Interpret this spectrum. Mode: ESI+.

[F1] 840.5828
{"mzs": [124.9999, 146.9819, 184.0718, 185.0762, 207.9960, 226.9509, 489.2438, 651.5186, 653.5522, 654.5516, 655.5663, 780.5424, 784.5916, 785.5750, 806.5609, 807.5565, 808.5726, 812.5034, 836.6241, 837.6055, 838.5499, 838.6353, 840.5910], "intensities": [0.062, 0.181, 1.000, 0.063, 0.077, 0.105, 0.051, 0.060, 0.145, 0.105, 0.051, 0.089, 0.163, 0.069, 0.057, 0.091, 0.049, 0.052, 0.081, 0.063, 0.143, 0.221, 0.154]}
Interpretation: Ion formula probably C46H83NO10P+. (p = 0.58). Retention 17.0 min.
Assigned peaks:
  651.5186: C39H71O7+ loss of C7H12NO3P
  655.5663: C43H75O4+ loss of C3H8NO6P
  785.5750: C44H82O9P+ loss of C2HNO

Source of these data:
Source: Homo sapiens
Acquired on: maXis
Sample metadata: extract: ethyl acetate:methanol:water 2:2:1; material: lung tissue; clinical group: cystic fibrosis
Dataset: Cystic Fibrosis Human lung tissue
Keywords: cystic fibrosis, human tissue, lung
